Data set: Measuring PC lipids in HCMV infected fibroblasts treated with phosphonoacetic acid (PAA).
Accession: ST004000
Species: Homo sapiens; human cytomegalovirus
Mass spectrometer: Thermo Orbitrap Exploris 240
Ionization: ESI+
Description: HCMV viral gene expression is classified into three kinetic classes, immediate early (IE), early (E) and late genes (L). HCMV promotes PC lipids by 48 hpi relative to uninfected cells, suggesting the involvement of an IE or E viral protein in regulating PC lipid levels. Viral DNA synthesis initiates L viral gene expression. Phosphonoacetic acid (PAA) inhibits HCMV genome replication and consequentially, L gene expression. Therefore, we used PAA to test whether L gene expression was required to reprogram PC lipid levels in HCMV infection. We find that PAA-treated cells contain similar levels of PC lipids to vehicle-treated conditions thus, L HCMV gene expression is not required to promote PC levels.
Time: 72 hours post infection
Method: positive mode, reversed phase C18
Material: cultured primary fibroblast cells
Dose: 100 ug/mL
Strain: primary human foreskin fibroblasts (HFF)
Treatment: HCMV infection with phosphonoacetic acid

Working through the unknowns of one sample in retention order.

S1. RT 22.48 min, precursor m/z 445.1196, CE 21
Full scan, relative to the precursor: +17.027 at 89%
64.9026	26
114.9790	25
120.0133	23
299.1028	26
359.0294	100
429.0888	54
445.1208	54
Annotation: Reads as siloxane background ion. This scan alone may not settle the call.

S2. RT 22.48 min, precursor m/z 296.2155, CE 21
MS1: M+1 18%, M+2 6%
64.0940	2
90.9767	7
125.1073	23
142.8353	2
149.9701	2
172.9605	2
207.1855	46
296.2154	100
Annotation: Candidate ion formulas, none certain: C16H30N3S+ (47% of fragment height). The first would be C16H29N3S as [M+H]+. If C16H30N3S+: assigned ions: 207.1855 C13H23N2+, 125.1073 C7H13N2+. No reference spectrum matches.

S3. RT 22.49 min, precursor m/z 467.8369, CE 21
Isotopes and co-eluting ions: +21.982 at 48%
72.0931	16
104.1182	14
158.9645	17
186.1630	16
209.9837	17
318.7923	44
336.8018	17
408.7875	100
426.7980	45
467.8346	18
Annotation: Reads as inorganic or metal-containing ion.

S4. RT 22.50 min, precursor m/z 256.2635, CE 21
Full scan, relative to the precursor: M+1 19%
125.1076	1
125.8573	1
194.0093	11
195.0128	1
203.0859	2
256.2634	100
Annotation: The ion is C16H34NO+. Possibly formed in the source.

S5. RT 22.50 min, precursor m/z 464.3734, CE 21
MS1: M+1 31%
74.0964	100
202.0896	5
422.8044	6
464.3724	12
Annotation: Tentative composition C28H50NO4+.
Annotated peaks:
m/z 74.0964 C4H12N+
m/z 464.3724 C28H50NO4+ (precursor)

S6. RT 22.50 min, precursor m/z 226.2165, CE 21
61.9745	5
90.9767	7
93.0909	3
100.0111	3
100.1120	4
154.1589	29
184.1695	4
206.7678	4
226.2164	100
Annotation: Tentative composition C14H28NO+.
Annotated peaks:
m/z 100.1120 C6H14N+
m/z 154.1589 C10H20N+ (C4H8O lost)
m/z 184.1695 C11H22NO+ (C3H6 lost)
m/z 226.2164 C14H28NO+ (precursor)

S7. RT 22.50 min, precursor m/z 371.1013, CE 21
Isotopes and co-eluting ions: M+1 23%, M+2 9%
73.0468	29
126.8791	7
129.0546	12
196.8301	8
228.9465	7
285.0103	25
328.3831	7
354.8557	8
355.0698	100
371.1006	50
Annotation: Reads as siloxane background ion.

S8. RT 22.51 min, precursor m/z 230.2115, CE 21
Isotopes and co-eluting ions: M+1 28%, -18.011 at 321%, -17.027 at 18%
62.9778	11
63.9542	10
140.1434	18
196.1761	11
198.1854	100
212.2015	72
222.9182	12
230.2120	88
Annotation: Likely formula C13H27NO2 ([M+H]+, ion C13H28NO2+).
Annotated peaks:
m/z 140.1434 C9H18N+ (C4H10O2 lost)
m/z 198.1854 C12H24NO+ (CH4O lost)
m/z 212.2015 C13H26NO+ (H2O lost)
m/z 230.2120 C13H28NO2+ (precursor)

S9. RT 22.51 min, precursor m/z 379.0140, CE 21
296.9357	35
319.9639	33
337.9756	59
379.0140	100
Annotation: Reads as inorganic or metal-containing ion. This scan alone may not settle the call.

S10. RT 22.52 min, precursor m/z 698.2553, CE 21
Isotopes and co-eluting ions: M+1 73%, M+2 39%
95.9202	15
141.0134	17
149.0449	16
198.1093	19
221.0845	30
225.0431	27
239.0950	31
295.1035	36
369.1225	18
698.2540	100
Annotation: Reads as siloxane background ion. This scan alone may not settle the call.

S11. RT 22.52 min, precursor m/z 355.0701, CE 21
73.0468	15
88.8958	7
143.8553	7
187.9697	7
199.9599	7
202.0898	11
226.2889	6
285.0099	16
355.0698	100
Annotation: Reads as siloxane background ion. This scan alone may not settle the call.

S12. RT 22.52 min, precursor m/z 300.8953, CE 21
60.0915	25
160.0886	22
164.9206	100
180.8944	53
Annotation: Reads as inorganic or metal-containing ion.

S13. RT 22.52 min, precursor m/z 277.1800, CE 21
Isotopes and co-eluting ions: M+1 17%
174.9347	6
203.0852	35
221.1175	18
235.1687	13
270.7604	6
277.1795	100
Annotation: Tentative composition C17H25O3+. This scan alone may not settle the call.

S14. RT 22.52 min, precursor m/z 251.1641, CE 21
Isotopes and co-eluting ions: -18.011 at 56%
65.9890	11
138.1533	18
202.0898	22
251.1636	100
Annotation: Tentative composition C15H23O3+.

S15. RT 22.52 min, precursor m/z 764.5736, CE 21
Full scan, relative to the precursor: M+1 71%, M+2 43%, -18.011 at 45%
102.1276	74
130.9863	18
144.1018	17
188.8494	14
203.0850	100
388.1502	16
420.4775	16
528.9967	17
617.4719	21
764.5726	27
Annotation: No formula scored well. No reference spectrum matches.
